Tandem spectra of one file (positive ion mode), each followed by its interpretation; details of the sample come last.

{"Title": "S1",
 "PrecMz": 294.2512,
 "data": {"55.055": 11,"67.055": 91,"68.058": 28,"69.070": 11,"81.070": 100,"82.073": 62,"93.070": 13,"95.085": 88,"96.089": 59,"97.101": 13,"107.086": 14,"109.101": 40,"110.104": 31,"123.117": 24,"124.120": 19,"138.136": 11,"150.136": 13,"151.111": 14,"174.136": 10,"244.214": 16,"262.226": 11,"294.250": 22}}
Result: Tentative composition C19H33O2+. What was isolated is the M+1 isotope of that ion. Confidence 0.85. Eluted at 501 s.

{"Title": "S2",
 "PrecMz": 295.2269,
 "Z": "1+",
 "data": {"55.055": [34, "C4H7+"],"67.055": [58, "C5H7+"],"69.070": [30, "C5H9+"],"71.086": [60, "C5H11+"],"79.054": [34, "C6H7+"],"81.070": [66, "C6H9+"],"83.086": [38, "C6H11+"],"91.054": [27, "C7H7+"],"93.070": [65, "C7H9+"],"95.086": [56, "C7H11+"],"97.101": [44, "C7H13+"],"99.080": [53, "C6H11O+"],"107.086": [47, "C8H11+"],"109.101": [36, "C8H13+"],"111.080": [32, "C7H11O+"],"121.101": 34,"125.096": [37, "C8H13O+"],"133.101": 34,"135.117": 29,"151.112": [44, "C10H15O+"],"277.216": [100, "C18H29O2+ loss of H2O"],"295.226": [61, "C18H31O3+ precursor"]}}
Result: A weak lead: FA 18:3;O, C18H30O3, [M+H]+. Confidence 0.54. Eluted at 503 s.

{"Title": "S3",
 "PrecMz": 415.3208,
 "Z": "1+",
 "data": {"69.070": [25, "C5H9+"],"81.070": [14, "C6H9+"],"83.085": [5, "C6H11+"],"95.085": [7, "C7H11+"],"105.070": [8, "C8H9+"],"107.085": [14, "C8H11+"],"109.101": [15, "C8H13+"],"117.069": [4, "C9H9+"],"119.085": [100, "C9H11+"],"121.101": 17,"131.086": [5, "C10H11+"],"145.100": [8, "C11H13+"],"147.117": [11, "C11H15+"],"157.101": [21, "C12H13+"],"159.117": [7, "C12H15+"],"171.119": 5,"175.113": 6,"197.133": [6, "C15H17+"],"253.195": [63, "C19H25+"],"271.206": [90, "C19H27O+"],"397.347": 7,"415.317": [21, "C27H43O3+ precursor"]}}
Result: Likely diosgenin, CC1CCC2(OC1)OC1CC3C4CC=C5CC(O)CCC5(C)C4CCC3(C)C1C2C or a close isomer (C27H42O3, [M+H]+). Confidence 0.75. Eluted at 504 s.
Possible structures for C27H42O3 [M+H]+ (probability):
  diosgenin, CC1CCC2(OC1)OC1CC3C4CC=C5CC(O)CCC5(C)C4CCC3(C)C1C2C 0.43
  CC1CCC2(OC1)OC1CC3C4CC(O)C5CC=CCC5(C)C4CCC3(C)C1C2C 0.07
  Pseudodiosgenin, CC1=C(CCC(C)CO)OC2CC3C4CC=C5CC(O)CCC5(C)C4CCC3(C)C12 0.04
  none of these 0.46

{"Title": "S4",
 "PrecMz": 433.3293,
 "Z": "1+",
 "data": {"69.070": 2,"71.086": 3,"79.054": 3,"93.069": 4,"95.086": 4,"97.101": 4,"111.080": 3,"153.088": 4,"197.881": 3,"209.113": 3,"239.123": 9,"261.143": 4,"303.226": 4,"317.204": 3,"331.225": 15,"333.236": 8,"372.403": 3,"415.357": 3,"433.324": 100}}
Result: Low-mass fragments fit 97.101 C7H13+, 95.086 C7H11+, 79.054 C6H7+, 71.086 C5H11+, 69.070 C5H9+. Formula: undetermined. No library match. Eluted at 504 s.

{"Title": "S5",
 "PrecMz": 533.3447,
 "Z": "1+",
 "data": {"225.110": [100, "C10H18NaO4+"],"239.090": 3,"275.148": 2,"331.225": [48, "C19H32NaO3+"],"426.521": 2,"533.343": [67, "C29H50NaO7+ precursor"]}}
Result: Tentative composition C29H50NaO7+. Confidence 0.72. Eluted at 505 s.

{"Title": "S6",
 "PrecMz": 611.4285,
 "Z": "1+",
 "data": {"62.982": 9,"91.864": 2,"116.992": 3,"144.987": 20,"235.131": [12, "C12H20NaO3+"],"261.108": 3,"261.146": [4, "C14H22NaO3+"],"301.102": 3,"301.304": 2,"302.019": 2,"303.119": 3,"315.195": 3,"317.209": [100, "C18H30NaO3+"],"333.203": [19, "C18H30NaO4+"],"362.910": 2,"407.753": 2,"611.430": [8, "C36H60NaO6+ precursor"]}}
Result: Tentative composition C36H60NaO6+. Confidence 0.76. Eluted at 508 s.

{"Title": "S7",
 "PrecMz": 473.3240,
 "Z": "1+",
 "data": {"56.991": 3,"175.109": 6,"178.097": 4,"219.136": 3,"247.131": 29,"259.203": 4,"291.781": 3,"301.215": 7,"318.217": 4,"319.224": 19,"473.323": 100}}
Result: Candidate ion formulas, none certain: C27H46NaO5+ (score 0.11, explains 77%). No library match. Eluted at 510 s.

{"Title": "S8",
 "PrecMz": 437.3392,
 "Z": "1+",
 "data": {"97.101": [5, "C7H13+"],"107.086": [4, "C8H11+"],"113.000": 23,"130.878": 4,"169.026": [33, "C9H6NaO2+"],"330.878": 4,"391.710": 4,"437.339": [100, "C28H46NaO2+ precursor"]}}
Result: C28H46NaO2+; most likely C28H46O2 as [M+Na]+. No structure assigned. Another ion of the same compound would help confirm this. Confidence 0.76. Eluted at 521 s.

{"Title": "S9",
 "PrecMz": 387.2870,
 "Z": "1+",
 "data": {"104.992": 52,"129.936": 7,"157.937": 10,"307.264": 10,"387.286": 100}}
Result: Tentative composition C23H40NaO3+. Another ion of the same compound would help confirm this. Eluted at 522 s.

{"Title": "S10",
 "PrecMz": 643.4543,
 "data": {"52.083": 4,"83.092": 6,"174.025": 7,"209.114": [6, "C10H18NaO3+"],"317.209": [92, "C18H30NaO3+"],"331.225": [17, "C19H32NaO3+"],"335.219": [35, "C18H32NaO4+"],"347.219": [11, "C19H32NaO4+"],"349.235": [33, "C19H34NaO4+"],"351.213": 14,"643.455": [100, "C37H64NaO7+ precursor"]}}
Result: Tentative composition C37H64NaO7+. Another ion of the same compound would help confirm this. Confidence 0.50. Eluted at 525 s.

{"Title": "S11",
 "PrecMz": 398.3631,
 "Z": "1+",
 "data": {"67.064": 12,"86.096": [100, "C5H12N+"],"132.102": [77, "C6H14NO2+"],"144.111": 15,"319.839": 14,"365.818": 15}}
Result: Likely 4-methyl-2-(octadecanoylamino)pentanoic acid, CCCCCCCCCCCCCCCCCC(=O)NC(CC(C)C)C(=O)O or a close isomer (C24H47NO3, [M+H]+). Class: Carboxylic acids and derivatives. Confidence 0.72. Eluted at 529 s.
Possible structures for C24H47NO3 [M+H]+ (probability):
  4-methyl-2-(octadecanoylamino)pentanoic acid, CCCCCCCCCCCCCCCCCC(=O)NC(CC(C)C)C(=O)O 0.43
  2-(octadecanoylamino)hexanoic acid, CCCCCCCCCCCCCCCCCC(=O)NC(CCCC)C(=O)O 0.16
  none of these 0.41

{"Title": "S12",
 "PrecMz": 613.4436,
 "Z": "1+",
 "data": {"67.055": 1,"81.070": 2,"95.085": 2,"130.068": 1,"194.926": 1,"317.209": [12, "C18H30NaO3+"],"318.212": 7,"319.219": 7,"335.219": [100, "C18H32NaO4+"],"436.728": 1,"566.573": 1,"595.432": [4, "C36H60NaO5+ loss of H2O"],"606.250": 1,"613.441": [10, "C36H62NaO6+ precursor"]}}
Result: C36H62NaO6+; most likely C36H62O6 as [M+Na]+. No structure assigned. A better scan would help confirm this. Confidence 0.89. Eluted at 531 s.

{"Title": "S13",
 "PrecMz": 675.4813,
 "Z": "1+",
 "data": {"58.965": 3,"96.018": 4,"175.109": [7, "C10H16NaO+"],"209.115": [57, "C10H18NaO3+"],"233.152": [4, "C13H22NaO2+"],"256.262": 4,"261.146": [100, "C14H22NaO3+"],"265.141": [39, "C13H22NaO4+"],"275.162": [10, "C15H24NaO3+"],"331.225": [7, "C19H32NaO3+"],"333.241": 9,"365.230": [11, "C19H34NaO5+"],"396.229": 4,"462.042": 4,"489.357": [11, "C30H49O5+"],"646.067": 4,"675.477": [5, "C38H68NaO8+ precursor"]}}
Result: Tentative composition C38H68NaO8+. Confidence 0.67. Eluted at 537 s.

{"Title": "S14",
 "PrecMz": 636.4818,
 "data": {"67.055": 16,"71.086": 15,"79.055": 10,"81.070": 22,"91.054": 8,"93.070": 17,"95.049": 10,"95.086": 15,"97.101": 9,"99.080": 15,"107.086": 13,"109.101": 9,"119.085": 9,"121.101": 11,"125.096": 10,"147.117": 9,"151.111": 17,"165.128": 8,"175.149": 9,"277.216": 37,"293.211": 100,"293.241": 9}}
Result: Low-mass fragments fit 165.128 C11H17O+, 151.111 C10H15O+, 147.117 C11H15+, 125.096 C8H13O+, 119.085 C9H11+, 109.101 C8H13+, 107.086 C8H11+, 99.080 C6H11O+, 97.101 C7H13+, 95.086 C7H11+, 95.049 C6H7O+, 93.070 C7H9+, 91.054 C7H7+, 81.070 C6H9+, 79.055 C6H7+, 71.086 C5H11+, 67.055 C5H7+. Candidate ion formulas, none certain: C37H66NO7+ (score 0.28, explains 96%). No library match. Eluted at 546 s.

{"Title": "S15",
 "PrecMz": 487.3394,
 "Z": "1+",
 "data": {"90.007": 3,"96.018": 7,"175.110": [10, "C10H16NaO+"],"178.097": 5,"193.084": [9, "C9H14NaO3+"],"233.152": [10, "C13H22NaO2+"],"261.121": 5,"261.146": [57, "C14H22NaO3+"],"304.673": 4,"333.239": 13,"414.098": 4,"478.443": 4,"487.340": [100, "C28H48NaO5+ precursor"]}}
Result: Tentative composition C28H48NaO5+. Another ion of the same compound would help confirm this. Confidence 0.63. Eluted at 549 s.

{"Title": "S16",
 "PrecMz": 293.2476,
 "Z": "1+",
 "data": {"67.055": [64, "C5H7+"],"69.070": [11, "C5H9+"],"79.054": [8, "C6H7+"],"81.070": [100, "C6H9+"],"83.086": [8, "C6H11+"],"93.070": [12, "C7H9+"],"95.086": [94, "C7H11+"],"107.086": [13, "C8H11+"],"109.101": [47, "C8H13+"],"121.101": 17,"123.117": [28, "C9H15+"],"131.086": [9, "C10H11+"],"135.117": 12,"137.133": [13, "C10H17+"],"145.101": [8, "C11H13+"],"149.132": [8, "C11H17+"],"159.117": [10, "C12H15+"],"173.132": 10,"177.127": [7, "C12H17O+"],"243.211": [11, "C18H27+ loss of CH6O2"],"261.222": [11, "C18H29O+ loss of CH4O"],"293.247": [22, "C19H33O2+ precursor"]}}
Result: A weak lead: FA 18:3 methyl ester, C19H32O2, [M+H]+. Confidence 0.59. Eluted at 552 s.

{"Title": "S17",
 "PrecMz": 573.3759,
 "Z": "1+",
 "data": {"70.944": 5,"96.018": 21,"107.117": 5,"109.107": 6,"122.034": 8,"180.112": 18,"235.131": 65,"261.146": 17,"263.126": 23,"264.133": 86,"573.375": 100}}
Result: Tentative composition C38H51O4+. What was isolated is the M+2 isotope of that ion. Eluted at 552 s.

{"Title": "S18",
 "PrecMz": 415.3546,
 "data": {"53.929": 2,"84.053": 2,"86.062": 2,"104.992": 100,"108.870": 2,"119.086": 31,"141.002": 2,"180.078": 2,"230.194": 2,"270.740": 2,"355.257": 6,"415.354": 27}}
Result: Ion formula C26H48NaO2+; adduct and structure open. Another ion of the same compound would help confirm this. Eluted at 553 s.

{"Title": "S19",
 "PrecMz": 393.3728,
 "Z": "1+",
 "data": {"55.055": [10, "C4H7+"],"57.070": [14, "C4H9+"],"67.055": [29, "C5H7+"],"69.070": [20, "C5H9+"],"71.086": [100, "C5H11+"],"79.054": [10, "C6H7+"],"81.070": [33, "C6H9+"],"83.086": [18, "C6H11+"],"93.070": [13, "C7H9+"],"95.086": [42, "C7H11+"],"97.065": [8, "C6H9O+"],"97.101": [9, "C7H13+"],"99.080": [65, "C6H11O+"],"107.086": [10, "C8H11+"],"109.101": [24, "C8H13+"],"111.117": [7, "C8H15+"],"121.101": 15,"127.112": [12, "C8H15O+"],"135.117": 7,"151.112": [16, "C10H15O+"],"375.362": [23, "C26H47O+ loss of H2O"],"393.372": [17, "C26H49O2+ precursor"]}}
Result: Probably FA 26:2, C26H48O2, as [M+H]+. Confidence 0.75. Eluted at 554 s.

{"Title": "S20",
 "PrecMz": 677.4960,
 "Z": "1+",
 "data": {"96.018": 17,"109.026": [8, "C4H6NaO2+"],"177.125": [14, "C10H18NaO+"],"179.104": [7, "C9H16NaO2+"],"209.115": [49, "C10H18NaO3+"],"221.115": [100, "C11H18NaO3+"],"235.131": [37, "C12H20NaO3+"],"239.052": [6, "C9H12NaO6+"],"248.138": 35,"263.163": [8, "C14H24NaO3+"],"264.911": 6,"265.141": [26, "C13H22NaO4+"],"269.107": 6,"295.153": [37, "C14H24NaO5+"],"331.374": 7,"333.241": 21,"335.256": [25, "C19H36NaO3+"],"365.230": [37, "C19H34NaO5+"],"409.865": 7,"463.656": 6,"548.031": 8}}
Result: Tentative composition C38H70NaO8+. Another ion of the same compound would help confirm this. Confidence 0.73. Eluted at 560 s.

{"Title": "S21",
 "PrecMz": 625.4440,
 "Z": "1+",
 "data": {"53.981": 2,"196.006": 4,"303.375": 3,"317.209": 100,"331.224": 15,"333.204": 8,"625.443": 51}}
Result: Candidate ion formulas, none certain: C37H62NaO6+ (score 0.21, explains 76%). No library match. Eluted at 568 s.

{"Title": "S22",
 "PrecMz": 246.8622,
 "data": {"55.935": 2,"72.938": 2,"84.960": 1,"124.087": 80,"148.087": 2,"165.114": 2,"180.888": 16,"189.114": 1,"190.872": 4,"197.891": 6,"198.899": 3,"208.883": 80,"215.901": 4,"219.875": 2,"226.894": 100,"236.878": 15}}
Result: Reads as inorganic or metal-containing ion. Confidence 0.80. Eluted at 720 s.

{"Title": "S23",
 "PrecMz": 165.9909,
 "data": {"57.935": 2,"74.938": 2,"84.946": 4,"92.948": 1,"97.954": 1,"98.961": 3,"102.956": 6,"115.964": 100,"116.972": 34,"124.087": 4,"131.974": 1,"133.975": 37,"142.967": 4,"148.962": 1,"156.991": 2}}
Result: Reads as inorganic or metal-containing ion. Confidence 0.80. Eluted at 720 s.

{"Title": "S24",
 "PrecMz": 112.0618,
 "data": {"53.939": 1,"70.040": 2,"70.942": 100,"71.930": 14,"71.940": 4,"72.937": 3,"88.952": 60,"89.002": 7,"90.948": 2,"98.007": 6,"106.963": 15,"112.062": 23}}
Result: Tentative composition C3H6N5+. Much of the strong signal is not assigned to this ion. Eluted at 734 s.

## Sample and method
Source given for the study: environmental samples
Acquired on: Q Exactive
Run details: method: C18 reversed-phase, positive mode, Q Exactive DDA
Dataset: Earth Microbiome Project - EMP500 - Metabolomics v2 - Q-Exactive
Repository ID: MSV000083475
